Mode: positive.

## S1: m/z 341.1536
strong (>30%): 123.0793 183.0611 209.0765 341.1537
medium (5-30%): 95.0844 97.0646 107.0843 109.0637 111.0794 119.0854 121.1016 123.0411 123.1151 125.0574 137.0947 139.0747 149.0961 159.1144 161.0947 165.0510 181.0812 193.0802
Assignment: Tentative composition C15H26NaO7+. A better scan would help confirm this. Retention time: 615 s.
Peaks: m/z 341.1537 precursor; m/z 165.0510 C7H10NaO3+; m/z 161.0947 C9H14NaO+; m/z 149.0961 C10H13O+; m/z 125.0574 C5H10NaO2+; m/z 121.1016 C9H13+; m/z 119.0854 C9H11+; m/z 97.0646 C6H9O+

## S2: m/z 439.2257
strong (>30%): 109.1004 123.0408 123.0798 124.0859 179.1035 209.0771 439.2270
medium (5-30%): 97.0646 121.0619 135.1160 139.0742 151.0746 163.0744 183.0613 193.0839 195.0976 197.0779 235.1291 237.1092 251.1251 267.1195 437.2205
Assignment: No formula scored well. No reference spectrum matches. Retention time: 658 s.

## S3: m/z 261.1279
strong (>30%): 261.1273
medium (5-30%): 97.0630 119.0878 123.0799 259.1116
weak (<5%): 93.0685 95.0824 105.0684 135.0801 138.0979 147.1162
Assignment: Ion formula C19H17O+; adduct and structure open. A better scan would help confirm this. Retention time: 620 s.

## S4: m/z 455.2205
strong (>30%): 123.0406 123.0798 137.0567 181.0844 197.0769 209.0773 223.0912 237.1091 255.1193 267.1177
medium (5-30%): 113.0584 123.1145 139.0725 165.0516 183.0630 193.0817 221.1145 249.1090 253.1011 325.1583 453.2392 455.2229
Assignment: Likely formula C21H36O9 ([M+Na]+, ion C21H36NaO9+). A better scan would help confirm this. Retention time: 618 s.
Peaks: m/z 455.2229 precursor; m/z 255.1193 C11H20NaO5+; m/z 249.1090 C12H18NaO4+; m/z 237.1091 C11H18NaO4+; m/z 221.1145 C11H18NaO3+; m/z 197.0769 C8H14NaO4+; m/z 183.0630 C7H12NaO4+; m/z 165.0516 C7H10NaO3+; m/z 139.0725 C6H12NaO2+

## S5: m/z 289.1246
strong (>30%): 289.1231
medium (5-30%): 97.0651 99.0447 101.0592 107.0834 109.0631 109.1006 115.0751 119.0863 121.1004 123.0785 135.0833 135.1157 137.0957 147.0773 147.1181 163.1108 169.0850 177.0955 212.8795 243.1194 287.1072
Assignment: Precursor loses CH2O2 to 243.1194, C6H12O6 to 109.0631. Fragments with one fitting formula: 119.0863 C9H11+. Candidate ion formulas, none certain: C11H22NaO7+ (score 0.09, explains 82%). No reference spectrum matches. Retention time: 666 s.

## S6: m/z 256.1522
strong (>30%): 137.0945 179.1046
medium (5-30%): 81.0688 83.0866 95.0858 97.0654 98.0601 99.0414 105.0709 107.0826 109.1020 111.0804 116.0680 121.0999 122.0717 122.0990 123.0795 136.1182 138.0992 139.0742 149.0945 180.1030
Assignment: Ion formula C13H22NO4+; adduct and structure open. Much of the strong signal is not assigned to this ion. Retention time: 613 s.

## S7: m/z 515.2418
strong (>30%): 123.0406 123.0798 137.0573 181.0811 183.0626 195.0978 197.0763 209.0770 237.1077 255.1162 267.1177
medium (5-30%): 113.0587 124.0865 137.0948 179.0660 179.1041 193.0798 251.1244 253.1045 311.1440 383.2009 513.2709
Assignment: Tentative composition C21H35N6O9+. This spectrum alone may not be enough to confirm it. Retention time: 622 s.
Peaks: m/z 197.0763 C5H13N2O6+; m/z 181.0811 C5H13N2O5+; m/z 124.0865 C6H10N3+

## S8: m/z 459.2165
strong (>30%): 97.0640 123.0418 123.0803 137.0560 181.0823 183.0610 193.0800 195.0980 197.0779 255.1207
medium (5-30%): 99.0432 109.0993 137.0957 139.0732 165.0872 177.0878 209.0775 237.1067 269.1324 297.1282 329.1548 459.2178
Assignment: Reads as magnesium adduct ion (MgC16H38N3O8Cl+). Retention time: 630 s.

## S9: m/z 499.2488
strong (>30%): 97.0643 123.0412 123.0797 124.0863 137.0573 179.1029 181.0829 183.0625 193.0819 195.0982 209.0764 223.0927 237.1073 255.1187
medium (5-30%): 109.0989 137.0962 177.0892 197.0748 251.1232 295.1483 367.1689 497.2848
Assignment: Tentative composition C23H40NaO10+. Retention time: 656 s.
Peaks: m/z 251.1232 C12H20NaO4+; m/z 223.0927 C10H16NaO4+; m/z 195.0982 C9H16NaO3+; m/z 193.0819 C9H14NaO3+; m/z 183.0625 C7H12NaO4+; m/z 181.0829 C8H14NaO3+; m/z 179.1029 C9H16NaO2+; m/z 177.0892 C9H14NaO2+; m/z 137.0962 C9H13O+; m/z 97.0643 C6H9O+

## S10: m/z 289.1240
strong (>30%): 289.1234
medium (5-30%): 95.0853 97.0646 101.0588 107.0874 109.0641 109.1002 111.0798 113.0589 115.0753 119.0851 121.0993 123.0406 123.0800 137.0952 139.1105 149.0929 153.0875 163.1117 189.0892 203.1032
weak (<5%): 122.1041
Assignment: No formula scored well. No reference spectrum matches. Retention time: 636 s.

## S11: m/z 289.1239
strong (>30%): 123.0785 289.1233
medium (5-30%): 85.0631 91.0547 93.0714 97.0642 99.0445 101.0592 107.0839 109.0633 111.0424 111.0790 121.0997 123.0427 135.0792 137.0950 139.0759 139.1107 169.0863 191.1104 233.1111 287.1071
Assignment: Fragments with one fitting formula: 93.0714 C7H9+, 91.0547 C7H7+. No formula scored well. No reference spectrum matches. Retention time: 611 s.

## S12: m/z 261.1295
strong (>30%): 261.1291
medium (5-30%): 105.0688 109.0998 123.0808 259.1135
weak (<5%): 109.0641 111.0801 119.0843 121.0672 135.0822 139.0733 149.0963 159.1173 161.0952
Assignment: Tentative composition C19H17O+. A better scan would help confirm this. Retention time: 652 s.

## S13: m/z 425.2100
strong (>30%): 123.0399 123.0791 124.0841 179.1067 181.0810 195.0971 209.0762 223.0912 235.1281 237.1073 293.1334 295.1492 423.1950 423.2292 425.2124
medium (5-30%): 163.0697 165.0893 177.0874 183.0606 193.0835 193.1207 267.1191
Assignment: Tentative composition C20H34NaO8+. A better scan would help confirm this. Retention time: 616 s.

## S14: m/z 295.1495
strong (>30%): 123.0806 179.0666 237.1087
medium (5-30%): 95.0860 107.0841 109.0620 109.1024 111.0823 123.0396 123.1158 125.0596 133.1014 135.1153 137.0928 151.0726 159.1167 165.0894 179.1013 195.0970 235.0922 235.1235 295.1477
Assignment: Tentative composition C14H24NaO5+. A better scan would help confirm this. Retention time: 639 s.
Peaks: m/z 237.1087 C11H18NaO4+ loss of C3H6O; m/z 235.0922 C11H16NaO4+ loss of C3H8O; m/z 179.0666 C8H12NaO3+; m/z 165.0894 C8H14NaO2+; m/z 159.1167 C12H15+; m/z 151.0726 C7H12NaO2+; m/z 137.0928 C7H14NaO+; m/z 133.1014 C10H13+; m/z 125.0596 C7H9O2+; m/z 109.1024 C8H13+; m/z 109.0620 C5H10NaO+; m/z 95.0860 C7H11+

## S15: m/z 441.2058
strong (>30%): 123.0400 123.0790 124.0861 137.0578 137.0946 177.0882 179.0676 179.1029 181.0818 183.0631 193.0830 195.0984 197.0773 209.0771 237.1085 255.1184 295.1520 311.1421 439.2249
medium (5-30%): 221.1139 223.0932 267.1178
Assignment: Tentative composition C20H34NaO9+. A better scan would help confirm this. Retention time: 638 s.
Peaks: m/z 295.1520 C14H24NaO5+; m/z 255.1184 C11H20NaO5+; m/z 237.1085 C11H18NaO4+; m/z 223.0932 C10H16NaO4+; m/z 221.1139 C11H18NaO3+; m/z 197.0773 C8H14NaO4+; m/z 195.0984 C9H16NaO3+; m/z 193.0830 C9H14NaO3+; m/z 183.0631 C7H12NaO4+; m/z 179.1029 C9H16NaO2+; m/z 179.0676 C8H12NaO3+; m/z 177.0882 C9H14NaO2+; m/z 137.0946 C7H14NaO+

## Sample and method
Organism or sample type: Homo sapiens
Acquired on: maXis
Method: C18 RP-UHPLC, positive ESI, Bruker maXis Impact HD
Material: feces (swab extract)
Extract: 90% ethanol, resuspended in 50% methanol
Data set: feeding study
